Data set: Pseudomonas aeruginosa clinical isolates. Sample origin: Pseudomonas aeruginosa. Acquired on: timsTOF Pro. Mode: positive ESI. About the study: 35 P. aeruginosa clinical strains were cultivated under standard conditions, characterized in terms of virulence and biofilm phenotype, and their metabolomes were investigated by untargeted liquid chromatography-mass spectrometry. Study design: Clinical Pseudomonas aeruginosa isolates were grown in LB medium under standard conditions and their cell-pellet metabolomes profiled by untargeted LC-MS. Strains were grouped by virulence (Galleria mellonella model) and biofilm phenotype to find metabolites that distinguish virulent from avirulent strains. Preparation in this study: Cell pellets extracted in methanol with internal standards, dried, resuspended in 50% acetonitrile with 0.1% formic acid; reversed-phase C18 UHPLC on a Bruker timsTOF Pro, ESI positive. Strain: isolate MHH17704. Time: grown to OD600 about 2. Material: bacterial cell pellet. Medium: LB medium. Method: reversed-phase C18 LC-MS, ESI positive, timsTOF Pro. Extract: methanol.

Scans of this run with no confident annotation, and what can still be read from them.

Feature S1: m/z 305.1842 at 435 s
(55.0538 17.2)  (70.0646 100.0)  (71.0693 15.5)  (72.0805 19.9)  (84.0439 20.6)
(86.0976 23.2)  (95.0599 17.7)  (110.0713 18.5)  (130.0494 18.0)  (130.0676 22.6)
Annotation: By mass alone: 110.0713 C5H8N3+, 84.0439 C4H6NO+, 72.0805 C4H10N+, 55.0538 C4H7+.

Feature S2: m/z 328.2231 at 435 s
(70.0647 89.4)(C4H8N+)  (72.0802 18.6)(C4H10N+)  (86.0961 8.2)(C5H12N+)  (169.1335 10.2)(C9H17N2O+)  (183.1493 8.6)(C10H19N2O+)
(197.1294 7.5)(C10H17N2O2+)  (229.1548 100.0)(C11H21N2O3+)  (230.1585 9.9)
Annotation: [M+H]+ of C16H29N3O4; a weak lead is Diprotin B, CC(C)CC(NC(=O)C1CCCN1C(=O)C(N)C(C)C)C(=O)O or something close to it.
Chance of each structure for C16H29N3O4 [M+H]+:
Diprotin B, CC(C)CC(NC(=O)C1CCCN1C(=O)C(N)C(C)C)C(=O)O, p=0.30
CCC(C)C(NC(=O)C1CCCN1C(=O)C(N)C(C)C)C(=O)O, p=0.11
not listed, p=0.59

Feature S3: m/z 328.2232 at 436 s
(70.0647 100.0)(C4H8N+)  (71.0682 6.0)  (72.0801 22.2)(C4H10N+)  (84.0443 4.3)(C4H6NO+)  (86.0963 9.5)(C5H12N+)
(169.1337 13.0)(C9H17N2O+)  (183.1493 10.4)(C10H19N2O+)  (197.1291 8.1)(C10H17N2O2+)  (229.1547 94.7)(C11H21N2O3+)  (230.1585 10.2)
Annotation: [M+H]+ of C16H29N3O4; a weak lead is Diprotin B, CC(C)CC(NC(=O)C1CCCN1C(=O)C(N)C(C)C)C(=O)O or something close to it.
Chance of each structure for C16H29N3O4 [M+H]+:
Diprotin B, CC(C)CC(NC(=O)C1CCCN1C(=O)C(N)C(C)C)C(=O)O, p=0.30
CCC(C)C(NC(=O)C1CCCN1C(=O)C(N)C(C)C)C(=O)O, p=0.11
not listed, p=0.59

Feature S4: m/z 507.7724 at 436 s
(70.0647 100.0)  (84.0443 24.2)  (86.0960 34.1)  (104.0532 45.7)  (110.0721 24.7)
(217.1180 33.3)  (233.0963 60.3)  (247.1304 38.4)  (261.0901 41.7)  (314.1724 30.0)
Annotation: By mass alone: 86.0960 C5H12N+, 84.0443 C4H6NO+, 70.0647 C4H8N+.

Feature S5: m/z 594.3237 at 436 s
(70.0648 100.0)(C4H8N+)  (86.0975 5.6)(C5H12N+)  (127.0869 22.9)(C6H11N2O+)  (155.0817 24.9)(C7H11N2O2+)  (183.1496 14.3)(C10H19N2O+)
(230.1140 17.5)(C9H16N3O4+)  (252.1348 8.5)(C12H18N3O3+)  (337.2233 25.8)  (365.2178 18.2)  (594.3237 20.0)(C27H44N7O8+ precursor)
Annotation: [M+H]+ of C27H43N7O8; a weak lead is CCC(C)C(NC(=O)C1CCCN1C(=O)CNC(=O)C1CCCN1)C(=O)N1CCCC1C(=O)NC(CC(N)=O)C(=O)O or something close to it.
Chance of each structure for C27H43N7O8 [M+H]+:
CCC(C)C(NC(=O)C1CCCN1C(=O)CNC(=O)C1CCCN1)C(=O)N1CCCC1C(=O)NC(CC(N)=O)C(=O)O, p=0.57
not listed, p=0.43

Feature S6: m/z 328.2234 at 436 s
(70.0646 100.0)(C4H8N+)  (71.0682 4.3)  (72.0802 20.6)(C4H10N+)  (84.0437 4.1)(C4H6NO+)  (86.0960 8.9)(C5H12N+)
(169.1338 11.8)(C9H17N2O+)  (183.1496 13.1)(C10H19N2O+)  (197.1291 4.8)(C10H17N2O2+)  (229.1550 90.0)(C11H21N2O3+)  (230.1589 7.5)
Annotation: [M+H]+ of C16H29N3O4; a weak lead is Diprotin B, CC(C)CC(NC(=O)C1CCCN1C(=O)C(N)C(C)C)C(=O)O or something close to it.
Chance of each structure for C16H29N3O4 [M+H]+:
Diprotin B, CC(C)CC(NC(=O)C1CCCN1C(=O)C(N)C(C)C)C(=O)O, p=0.30
CCC(C)C(NC(=O)C1CCCN1C(=O)C(N)C(C)C)C(=O)O, p=0.11
not listed, p=0.59

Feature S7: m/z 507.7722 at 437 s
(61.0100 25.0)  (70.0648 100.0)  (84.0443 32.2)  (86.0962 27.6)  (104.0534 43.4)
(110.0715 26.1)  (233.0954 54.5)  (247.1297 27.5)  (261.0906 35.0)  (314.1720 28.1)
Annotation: By mass alone: 110.0715 C5H8N3+, 86.0962 C5H12N+, 84.0443 C4H6NO+, 70.0648 C4H8N+.

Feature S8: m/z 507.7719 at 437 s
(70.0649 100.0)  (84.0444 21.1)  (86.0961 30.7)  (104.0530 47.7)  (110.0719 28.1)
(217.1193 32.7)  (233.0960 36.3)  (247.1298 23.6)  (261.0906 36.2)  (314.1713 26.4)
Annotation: By mass alone: 110.0719 C5H8N3+, 86.0961 C5H12N+, 84.0444 C4H6NO+, 70.0649 C4H8N+.

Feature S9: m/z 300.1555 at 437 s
(69.0697 12.8)(C5H9+)  (70.0656 9.6)(C4H8N+)  (72.0808 6.5)(C4H10N+)  (84.0443 30.6)(C4H6NO+)  (84.0802 10.8)(C5H10N+)
(86.0964 100.0)(C5H12N+)  (130.0652 7.9)(C9H8N+)  (132.1022 19.1)(C6H14NO2+)  (143.1178 14.7)(C7H15N2O+)  (169.0606 10.2)(C7H9N2O3+)
Annotation: Likely formula C13H21N3O5 ([M+H]+, ion C13H22N3O5+).
Chance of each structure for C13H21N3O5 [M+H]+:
CCC(C)C(NC(=O)CNC(=O)C1CCC(=O)N1)C(=O)O (in silico), p=0.13
not listed, p=0.87

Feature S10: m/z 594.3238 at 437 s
(70.0650 100.0)(C4H8N+)  (86.0962 8.1)(C5H12N+)  (127.0870 24.9)(C6H11N2O+)  (155.0815 19.2)(C7H11N2O2+)  (183.1494 12.3)(C10H19N2O+)
(230.1139 20.9)(C9H16N3O4+)  (252.1347 16.1)(C12H18N3O3+)  (337.2236 20.3)  (365.2180 19.3)  (594.3226 28.8)(C27H44N7O8+ precursor)
Annotation: [M+H]+ of C27H43N7O8; a weak lead is CCC(C)C(NC(=O)C1CCCN1C(=O)CNC(=O)C1CCCN1)C(=O)N1CCCC1C(=O)NC(CC(N)=O)C(=O)O or something close to it.
Chance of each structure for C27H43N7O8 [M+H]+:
CCC(C)C(NC(=O)C1CCCN1C(=O)CNC(=O)C1CCCN1)C(=O)N1CCCC1C(=O)NC(CC(N)=O)C(=O)O, p=0.57
not listed, p=0.43

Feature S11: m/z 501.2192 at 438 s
(70.0650 8.3)(C4H8N+)  (84.0441 100.0)(C4H6NO+)  (86.0963 43.5)(C5H12N+)  (102.0552 73.9)(C4H8NO2+)  (130.0505 12.9)(C5H8NO3+)
(148.0607 29.3)(C5H10NO4+)  (197.1290 37.7)(C10H17N2O2+)  (225.1234 19.2)(C11H17N2O3+)  (241.0825 22.7)(C10H13N2O5+)  (259.0922 36.2)(C10H15N2O6+)
Annotation: Likely formula C21H32N4O10 ([M+H]+, ion C21H33N4O10+).
Chance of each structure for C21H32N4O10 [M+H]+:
CC(C)CC(NC(=O)C1CCC(=O)N1)C(=O)NC(CCC(=O)O)C(=O)NC(CCC(=O)O)C(=O)O (in silico), p=0.13
CCC(C)C(NC(=O)C1CCC(=O)N1)C(=O)NC(CCC(=O)O)C(=O)NC(CCC(=O)O)C(=O)O (in silico), p=0.05
not listed, p=0.82

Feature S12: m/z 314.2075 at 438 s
(56.0491 17.5)(C3H6N+)  (70.0648 100.0)(C4H8N+)  (72.0805 24.7)(C4H10N+)  (84.0439 27.2)(C4H6NO+)  (84.0803 23.4)(C5H10N+)
(86.0961 28.0)(C5H12N+)  (112.1125 22.5)(C7H14N+)  (155.1183 30.0)(C8H15N2O+)  (169.1339 14.0)(C9H17N2O+)  (201.1238 42.3)(C9H17N2O3+)
Annotation: Ion formula probably C15H28N3O4+.

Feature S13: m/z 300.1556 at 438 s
(56.0488 9.8)(C3H6N+)  (69.0701 7.0)(C5H9+)  (70.0647 8.4)(C4H8N+)  (84.0436 27.1)(C4H6NO+)  (84.0808 8.3)(C5H10N+)
(86.0960 100.0)(C5H12N+)  (127.1226 9.4)(C7H15N2+)  (132.1023 17.2)(C6H14NO2+)  (141.0668 6.9)(C6H9N2O2+)  (143.1173 11.2)(C7H15N2O+)
Annotation: Likely formula C13H21N3O5 ([M+H]+, ion C13H22N3O5+).
Chance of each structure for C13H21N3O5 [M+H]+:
CCC(C)C(NC(=O)CNC(=O)C1CCC(=O)N1)C(=O)O (in silico), p=0.13
not listed, p=0.87

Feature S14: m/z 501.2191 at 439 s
(70.0648 6.2)(C4H8N+)  (84.0440 100.0)(C4H6NO+)  (86.0961 46.6)(C5H12N+)  (102.0552 98.3)(C4H8NO2+)  (130.0502 20.0)(C5H8NO3+)
(148.0606 42.0)(C5H10NO4+)  (197.1291 48.3)(C10H17N2O2+)  (225.1242 20.8)(C11H17N2O3+)  (241.0817 19.6)(C10H13N2O5+)  (259.0928 35.4)(C10H15N2O6+)
Annotation: Likely formula C21H32N4O10 ([M+H]+, ion C21H33N4O10+).
Chance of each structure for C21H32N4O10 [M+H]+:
CC(C)CC(NC(=O)C1CCC(=O)N1)C(=O)NC(CCC(=O)O)C(=O)NC(CCC(=O)O)C(=O)O (in silico), p=0.13
CCC(C)C(NC(=O)C1CCC(=O)N1)C(=O)NC(CCC(=O)O)C(=O)NC(CCC(=O)O)C(=O)O (in silico), p=0.05
not listed, p=0.82

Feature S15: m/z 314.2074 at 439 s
(56.0491 27.0)(C3H6N+)  (70.0646 71.2)(C4H8N+)  (72.0805 20.7)(C4H10N+)  (84.0441 19.6)(C4H6NO+)  (84.0803 19.6)(C5H10N+)
(86.0963 30.6)(C5H12N+)  (112.1124 57.3)(C7H14N+)  (155.1184 42.8)(C8H15N2O+)  (169.1341 24.2)(C9H17N2O+)  (201.1239 100.0)(C9H17N2O3+)
Annotation: Likely formula C15H27N3O4 ([M+H]+, ion C15H28N3O4+). Likely class: Carboxylic acids and derivatives.
